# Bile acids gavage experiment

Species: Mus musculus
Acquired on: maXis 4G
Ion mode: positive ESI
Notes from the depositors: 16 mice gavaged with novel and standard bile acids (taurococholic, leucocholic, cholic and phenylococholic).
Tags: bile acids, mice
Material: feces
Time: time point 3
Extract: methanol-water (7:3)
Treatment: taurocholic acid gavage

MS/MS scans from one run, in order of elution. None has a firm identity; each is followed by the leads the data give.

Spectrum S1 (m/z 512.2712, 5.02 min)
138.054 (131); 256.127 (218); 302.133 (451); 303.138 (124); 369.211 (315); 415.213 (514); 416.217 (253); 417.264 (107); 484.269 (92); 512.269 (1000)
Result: Not annotated.

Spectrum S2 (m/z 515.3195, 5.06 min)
112.115 (323); 113.118 (47); 116.074 (79); 146.098 (221); 229.155 (75) C11H21N2O3+; 259.178 (1000); 260.182 (167); 287.174 (180) C17H23N2O2+; 288.174 (60); 515.326 (57) C28H43N4O5+ (precursor)
Result: Ion C28H43N4O5+, likely [M+H]+ of C28H42N4O5; structure open. (p = 0.85)

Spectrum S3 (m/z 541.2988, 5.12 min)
116.073 (159); 138.095 (386); 140.110 (94); 207.149 (179) C12H19N2O+; 235.143 (171); 251.175 (1000) C14H23N2O2+; 252.177 (88); 263.140 (91) C14H19N2O3+; 279.169 (447) C15H23N2O3+; 541.301 (83) C29H41N4O6+ (precursor)
Result: Ion C29H41N4O6+, likely [M+H]+ of C29H40N4O6; structure open. (p = 0.70)

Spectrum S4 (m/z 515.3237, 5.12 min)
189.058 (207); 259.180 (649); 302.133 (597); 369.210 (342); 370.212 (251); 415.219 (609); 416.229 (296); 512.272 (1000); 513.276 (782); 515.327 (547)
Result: Ion formula probably C28H43N4O5+. This scan alone may not settle the call.

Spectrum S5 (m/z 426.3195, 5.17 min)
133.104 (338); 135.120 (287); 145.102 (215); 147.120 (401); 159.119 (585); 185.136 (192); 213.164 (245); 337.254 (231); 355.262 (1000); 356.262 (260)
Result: Composition C24H44NO5+; not identified further. This scan alone may not settle the call. Much of the strong signal is not assigned to this ion.

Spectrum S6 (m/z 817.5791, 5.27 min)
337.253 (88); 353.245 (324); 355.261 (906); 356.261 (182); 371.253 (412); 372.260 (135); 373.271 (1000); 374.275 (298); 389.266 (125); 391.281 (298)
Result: Composition C48H81O10+; not identified further. This scan alone may not settle the call.

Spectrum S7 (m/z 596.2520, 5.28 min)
180.102 (267) C10H14NO2+; 199.151 (333) C12H23S+; 208.061 (651) C10H10NO4+; 227.142 (249) C16H19O+; 319.240 (204) C24H31+; 335.237 (286) C24H31O+; 337.253 (960) C24H33O+; 355.261 (240); 462.267 (1000); 478.269 (286)
Result: Ion C26H46NO10S2+, likely [M+H]+ of C26H45NO10S2; structure open. Likely class: Steroids and steroid derivatives. (p = 0.74).
Structure candidates for C26H45NO10S2 [M+H]+, most likely first: 3-Sulfocholyltaurine, CC(CCC(=O)NCCS(=O)(=O)O)C1CCC2C3C(O)CC4CC(OS(=O)(=O)O)CCC4(C)C3CC(O)C12C, p=0.19 | CC(CCC(=O)NCCS(=O)(=O)O)C1CCC2C3C(OS(=O)(=O)O)CC4CC(O)CCC4(C)C3CC(O)C12C, p=0.12 | CC(CCC(=O)NCCS(=O)(=O)O)C1CCC2C3C(OS(=O)(=O)O)C(O)C4CC(O)CCC4(C)C3CCC12C, p=0.05 | other, p=0.64

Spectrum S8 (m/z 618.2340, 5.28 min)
148.007 (1000) C4H6NO3S+; 393.231 (399); 395.254 (334); 411.246 (312); 484.245 (538); 502.258 (652); 503.260 (262); 504.263 (253); 520.274 (442) C26H43NNaO6S+ loss of H2O4S; 536.260 (472)
Result: [M+Na]+ of C26H45NO10S2; a weak lead is 3-Sulfocholyltaurine, CC(CCC(=O)NCCS(=O)(=O)O)C1CCC2C3C(O)CC4CC(OS(=O)(=O)O)CCC4(C)C3CC(O)C12C or something close to it. Likely class: Steroids and steroid derivatives. (p = 0.51).
Structure candidates for C26H45NO10S2 [M+Na]+, most likely first: 3-Sulfocholyltaurine, CC(CCC(=O)NCCS(=O)(=O)O)C1CCC2C3C(O)CC4CC(OS(=O)(=O)O)CCC4(C)C3CC(O)C12C, p=0.24 | CC(CCC(=O)NCCS(=O)(=O)O)C1CCC2C3C(OS(=O)(=O)O)CC4CC(O)CCC4(C)C3CC(O)C12C, p=0.08 | other, p=0.68

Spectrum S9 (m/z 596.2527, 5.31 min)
208.067 (336); 227.143 (234) C16H19O+; 319.239 (268); 335.235 (267) C24H31O+; 337.249 (361); 338.252 (153); 460.246 (140) C23H40O7S+•; 462.264 (1000); 463.274 (203) C23H43O7S+ loss of C3H3NO3S; 478.260 (275)
Result: Ion formula probably C26H46NO10S2+. (p = 0.69).
Structure candidates for C26H45NO10S2 [M+H]+, most likely first: 3-Sulfocholyltaurine, CC(CCC(=O)NCCS(=O)(=O)O)C1CCC2C3C(O)CC4CC(OS(=O)(=O)O)CCC4(C)C3CC(O)C12C, p=0.47 | other, p=0.53

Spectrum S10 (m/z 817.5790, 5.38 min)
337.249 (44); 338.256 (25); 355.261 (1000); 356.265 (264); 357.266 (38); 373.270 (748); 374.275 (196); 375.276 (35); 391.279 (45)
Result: Composition C48H81O10+; not identified further. This scan alone may not settle the call.

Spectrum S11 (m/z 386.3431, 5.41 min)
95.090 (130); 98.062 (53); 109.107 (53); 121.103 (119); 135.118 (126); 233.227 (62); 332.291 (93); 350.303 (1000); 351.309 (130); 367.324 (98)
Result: Fragments with one fitting formula: 135.118 C10H15+. Candidate ion formulas, none certain: C23H48NOS+, score 0.31.

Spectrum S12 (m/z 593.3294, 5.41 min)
124.078 (29); 180.103 (1000) C10H14NO2+; 181.105 (99); 208.063 (32); 213.165 (26); 227.146 (47); 303.169 (147); 319.239 (28); 337.248 (74) C19H33N2O3+; 462.263 (152)
Result: [M+H]+ of C33H44N4O6; a weak lead is Urobilinogen, CCC1=C(C)C(Cc2[nH]c(Cc3[nH]c(CC4NC(=O)C(C)=C4CC)c(C)c3CCC(=O)O)c(CCC(=O)O)c2C)NC1=O or something close to it. This scan alone may not settle the call. (p = 0.50).
Structure candidates for C33H44N4O6 [M+H]+, most likely first: Urobilinogen, CCC1=C(C)C(Cc2[nH]c(Cc3[nH]c(CC4NC(=O)C(C)=C4CC)c(C)c3CCC(=O)O)c(CCC(=O)O)c2C)NC1=O, p=0.34 | CCC1=C(C)C(Cc2[nH]c(Cc3[nH]c(CC4NC(=O)C(CC)=C4C)c(C)c3CCC(=O)O)c(CCC(=O)O)c2C)NC1=O, p=0.04 | CCC1=C(C)C(Cc2[nH]c(Cc3[nH]c(C=C4NC(=O)C(C)C4CC)c(C)c3CCC(=O)O)c(CCC(=O)O)c2C)NC1=O, p=0.03 | other, p=0.59

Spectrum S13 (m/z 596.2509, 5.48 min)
126.027 (315); 180.103 (737) C10H14NO2+; 181.106 (258); 227.147 (265) C13H23OS+; 238.086 (445) C15H12NO2+; 319.240 (322) C24H31+; 337.252 (662) C24H33O+; 338.256 (270); 462.264 (1000); 463.269 (321)
Result: [M+H]+ of C26H45NO10S2; a weak lead is 3-Sulfocholyltaurine, CC(CCC(=O)NCCS(=O)(=O)O)C1CCC2C3C(O)CC4CC(OS(=O)(=O)O)CCC4(C)C3CC(O)C12C or something close to it. Likely class: Steroids and steroid derivatives. (p = 0.52).
Structure candidates for C26H45NO10S2 [M+H]+, most likely first: 3-Sulfocholyltaurine, CC(CCC(=O)NCCS(=O)(=O)O)C1CCC2C3C(O)CC4CC(OS(=O)(=O)O)CCC4(C)C3CC(O)C12C, p=0.35 | CC(CCC(=O)NCCS(=O)(=O)O)C1CCC2C3C(OS(=O)(=O)O)CC4CC(O)CCC4(C)C3CC(O)C12C, p=0.05 | CC(CCC(=O)NCCS(=O)(=O)O)C1CCC2C3C(O)CC4CC(O)CCC4(C)C3CC(OS(=O)(=O)O)C12C (in silico), p=0.03 | other, p=0.57

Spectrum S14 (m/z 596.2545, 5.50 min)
126.025 (134); 180.105 (648) C7H18NO2S+; 208.065 (235) C7H14NO4S+; 227.137 (135); 303.171 (196); 319.241 (197) C24H31+; 337.252 (579) C24H33O+; 338.256 (186); 462.268 (1000); 463.271 (336)
Result: [M+H]+ of C26H45NO10S2; a weak lead is 3-Sulfocholyltaurine, CC(CCC(=O)NCCS(=O)(=O)O)C1CCC2C3C(O)CC4CC(OS(=O)(=O)O)CCC4(C)C3CC(O)C12C or something close to it. Likely class: Steroids and steroid derivatives. (p = 0.50).
Structure candidates for C26H45NO10S2 [M+H]+, most likely first: 3-Sulfocholyltaurine, CC(CCC(=O)NCCS(=O)(=O)O)C1CCC2C3C(O)CC4CC(OS(=O)(=O)O)CCC4(C)C3CC(O)C12C, p=0.24 | CC(CCC(=O)NCCS(=O)(=O)O)C1CCC2C3C(OS(=O)(=O)O)CC4CC(O)CCC4(C)C3CC(O)C12C, p=0.06 | other, p=0.70

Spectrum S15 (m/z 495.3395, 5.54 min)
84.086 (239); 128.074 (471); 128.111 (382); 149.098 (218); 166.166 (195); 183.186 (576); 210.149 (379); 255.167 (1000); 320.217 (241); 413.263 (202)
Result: Ion formula probably C27H47N2O6+. This scan alone may not settle the call. Much of the strong signal is not assigned to this ion.
